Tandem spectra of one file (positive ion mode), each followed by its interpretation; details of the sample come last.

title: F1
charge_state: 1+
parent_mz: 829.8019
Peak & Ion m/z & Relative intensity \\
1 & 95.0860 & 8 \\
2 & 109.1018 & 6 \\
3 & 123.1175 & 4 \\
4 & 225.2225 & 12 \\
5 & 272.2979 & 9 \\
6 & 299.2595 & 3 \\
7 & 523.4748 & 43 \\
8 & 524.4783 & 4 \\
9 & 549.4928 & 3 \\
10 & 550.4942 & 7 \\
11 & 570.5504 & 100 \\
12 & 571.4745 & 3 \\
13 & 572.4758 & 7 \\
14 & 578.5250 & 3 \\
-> Low-mass fragments fit 109.1018 C8H13+, 95.0860 C7H11+. Formula: undetermined. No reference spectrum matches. Retention 1674 s.

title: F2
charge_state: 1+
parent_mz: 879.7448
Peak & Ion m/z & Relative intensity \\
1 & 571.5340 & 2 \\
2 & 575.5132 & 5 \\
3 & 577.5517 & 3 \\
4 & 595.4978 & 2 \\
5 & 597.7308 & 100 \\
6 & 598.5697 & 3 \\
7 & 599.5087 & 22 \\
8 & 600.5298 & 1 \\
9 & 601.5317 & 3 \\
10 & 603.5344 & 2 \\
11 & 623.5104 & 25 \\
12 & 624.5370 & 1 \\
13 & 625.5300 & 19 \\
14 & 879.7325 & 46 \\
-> Composition C55H100NaO6+; not identified further. This scan alone may not settle the call. Retention 1675 s.

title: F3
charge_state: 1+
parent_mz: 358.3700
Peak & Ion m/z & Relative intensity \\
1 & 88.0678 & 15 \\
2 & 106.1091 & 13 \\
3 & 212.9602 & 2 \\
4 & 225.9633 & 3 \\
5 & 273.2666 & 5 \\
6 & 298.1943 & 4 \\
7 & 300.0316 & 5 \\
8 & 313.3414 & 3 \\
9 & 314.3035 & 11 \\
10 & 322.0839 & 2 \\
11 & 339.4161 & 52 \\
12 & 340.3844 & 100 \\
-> Tentative composition C22H48NO2+. Retention 1683 s.

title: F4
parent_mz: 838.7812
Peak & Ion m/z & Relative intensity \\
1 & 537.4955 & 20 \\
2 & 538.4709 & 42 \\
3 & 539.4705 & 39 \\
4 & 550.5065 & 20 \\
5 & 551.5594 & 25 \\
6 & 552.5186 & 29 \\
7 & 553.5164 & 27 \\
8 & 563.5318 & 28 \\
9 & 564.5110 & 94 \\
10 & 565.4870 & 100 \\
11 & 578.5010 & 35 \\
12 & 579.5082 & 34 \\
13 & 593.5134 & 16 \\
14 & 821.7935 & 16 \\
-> Tentative composition C52H102NO6+. What was isolated is the M+2 isotope of that ion. Retention 1685 s.

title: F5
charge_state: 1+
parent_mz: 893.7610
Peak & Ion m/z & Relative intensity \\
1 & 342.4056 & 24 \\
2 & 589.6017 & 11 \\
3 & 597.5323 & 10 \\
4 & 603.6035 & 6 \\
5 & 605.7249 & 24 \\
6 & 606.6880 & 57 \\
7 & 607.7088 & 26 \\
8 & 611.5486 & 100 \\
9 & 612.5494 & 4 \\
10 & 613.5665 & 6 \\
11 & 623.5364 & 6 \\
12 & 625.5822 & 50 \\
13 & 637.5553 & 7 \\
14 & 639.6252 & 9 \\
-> Tentative composition C56H102NaO6+. This scan alone may not settle the call. Retention 1686 s.

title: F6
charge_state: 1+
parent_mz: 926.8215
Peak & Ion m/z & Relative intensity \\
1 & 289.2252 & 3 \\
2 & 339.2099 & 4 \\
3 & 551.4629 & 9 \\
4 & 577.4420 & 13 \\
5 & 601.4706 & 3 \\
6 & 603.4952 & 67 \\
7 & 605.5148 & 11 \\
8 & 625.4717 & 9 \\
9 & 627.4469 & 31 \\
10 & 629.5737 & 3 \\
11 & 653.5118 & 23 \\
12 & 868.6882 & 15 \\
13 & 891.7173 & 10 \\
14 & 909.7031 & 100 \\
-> Tentative composition C59H108NO6+. Much of the strong signal is not assigned to this ion. Retention 1687 s.

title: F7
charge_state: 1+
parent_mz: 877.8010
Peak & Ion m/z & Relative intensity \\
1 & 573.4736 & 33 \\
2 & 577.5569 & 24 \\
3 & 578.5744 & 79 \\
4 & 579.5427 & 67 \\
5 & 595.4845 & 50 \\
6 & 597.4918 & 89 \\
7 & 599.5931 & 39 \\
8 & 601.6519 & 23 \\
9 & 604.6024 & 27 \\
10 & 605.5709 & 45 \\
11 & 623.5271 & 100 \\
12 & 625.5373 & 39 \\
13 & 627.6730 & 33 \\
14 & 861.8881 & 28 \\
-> Tentative composition C54H105N2O6+. This scan alone may not settle the call. Retention 1687 s.

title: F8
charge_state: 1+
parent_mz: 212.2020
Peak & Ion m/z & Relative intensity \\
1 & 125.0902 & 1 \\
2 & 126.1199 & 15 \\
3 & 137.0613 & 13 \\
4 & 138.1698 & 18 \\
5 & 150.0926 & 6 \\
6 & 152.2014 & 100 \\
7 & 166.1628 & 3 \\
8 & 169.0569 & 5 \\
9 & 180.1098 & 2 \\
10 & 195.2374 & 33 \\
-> Tentative composition C13H26NO+. Retention 1688 s.

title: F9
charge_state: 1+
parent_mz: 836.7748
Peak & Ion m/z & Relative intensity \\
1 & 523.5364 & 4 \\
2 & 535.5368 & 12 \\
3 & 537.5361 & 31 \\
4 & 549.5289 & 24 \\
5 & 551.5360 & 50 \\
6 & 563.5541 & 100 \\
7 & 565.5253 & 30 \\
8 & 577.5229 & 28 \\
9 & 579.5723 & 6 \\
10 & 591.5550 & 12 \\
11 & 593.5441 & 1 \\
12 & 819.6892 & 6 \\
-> Tentative composition C52H102NO6+. Retention 1689 s.

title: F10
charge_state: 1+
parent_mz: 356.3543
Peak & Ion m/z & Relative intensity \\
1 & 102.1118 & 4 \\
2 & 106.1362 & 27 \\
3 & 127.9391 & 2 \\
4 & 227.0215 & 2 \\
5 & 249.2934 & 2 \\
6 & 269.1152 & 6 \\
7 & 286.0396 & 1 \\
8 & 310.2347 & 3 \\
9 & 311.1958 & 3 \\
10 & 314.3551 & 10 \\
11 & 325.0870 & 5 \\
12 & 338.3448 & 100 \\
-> Composition C22H46NO2+; not identified further. Retention 1691 s.

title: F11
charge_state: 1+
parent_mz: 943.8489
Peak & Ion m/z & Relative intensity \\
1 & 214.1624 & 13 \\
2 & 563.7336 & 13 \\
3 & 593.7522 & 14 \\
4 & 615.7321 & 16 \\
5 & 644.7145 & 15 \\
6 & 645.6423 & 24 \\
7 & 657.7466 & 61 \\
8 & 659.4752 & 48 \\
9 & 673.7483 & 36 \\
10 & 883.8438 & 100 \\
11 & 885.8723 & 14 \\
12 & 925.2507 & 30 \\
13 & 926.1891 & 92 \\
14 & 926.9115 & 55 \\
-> Tentative composition C59H111N2O6+. This ion alone may not settle the call. Retention 1693 s.

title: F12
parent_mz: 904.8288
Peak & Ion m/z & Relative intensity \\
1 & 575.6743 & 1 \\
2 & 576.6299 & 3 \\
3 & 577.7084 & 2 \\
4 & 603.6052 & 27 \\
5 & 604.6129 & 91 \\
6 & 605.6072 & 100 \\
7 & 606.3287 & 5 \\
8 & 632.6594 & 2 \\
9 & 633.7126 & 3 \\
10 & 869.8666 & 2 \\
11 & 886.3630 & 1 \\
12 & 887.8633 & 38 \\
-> Composition C57H108NO6+; not identified further. What was isolated is the M+2 isotope of that ion. Retention 1695 s.

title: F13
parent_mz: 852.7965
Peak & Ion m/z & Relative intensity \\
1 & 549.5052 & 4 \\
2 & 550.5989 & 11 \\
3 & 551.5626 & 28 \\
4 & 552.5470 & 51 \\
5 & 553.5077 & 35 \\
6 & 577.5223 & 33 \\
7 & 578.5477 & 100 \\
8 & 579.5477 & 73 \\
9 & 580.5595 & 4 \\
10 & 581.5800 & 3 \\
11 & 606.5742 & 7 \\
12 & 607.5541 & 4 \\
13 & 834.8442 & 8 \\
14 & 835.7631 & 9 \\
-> Tentative composition C53H104NO6+. What was isolated is the M+2 isotope of that ion. Retention 1696 s.

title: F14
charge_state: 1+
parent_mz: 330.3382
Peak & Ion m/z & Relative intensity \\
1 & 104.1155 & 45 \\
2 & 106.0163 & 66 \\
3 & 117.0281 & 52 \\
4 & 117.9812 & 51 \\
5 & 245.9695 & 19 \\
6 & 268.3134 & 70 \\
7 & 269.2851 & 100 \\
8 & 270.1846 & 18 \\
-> C20H44NO2+; most likely C20H40O2 as [M+NH4]+. No structure assigned. Much of the strong signal is not assigned to this ion. Retention 1696 s.

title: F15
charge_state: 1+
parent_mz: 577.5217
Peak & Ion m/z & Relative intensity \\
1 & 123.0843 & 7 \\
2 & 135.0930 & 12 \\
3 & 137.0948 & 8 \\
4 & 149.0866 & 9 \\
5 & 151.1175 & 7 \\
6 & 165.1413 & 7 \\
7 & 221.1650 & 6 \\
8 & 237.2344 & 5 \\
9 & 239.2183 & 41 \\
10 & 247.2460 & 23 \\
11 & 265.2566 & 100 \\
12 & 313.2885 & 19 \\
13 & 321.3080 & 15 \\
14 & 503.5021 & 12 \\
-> Tentative composition C37H69O4+. This scan alone may not settle the call. Much of the strong signal is not assigned to this ion. Retention 1697 s.

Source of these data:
Source: Homo sapiens
Acquired on: LTQ Orbitrap Velos
Sample: strain: HEK293T; time: 48 h; material: cells
Study: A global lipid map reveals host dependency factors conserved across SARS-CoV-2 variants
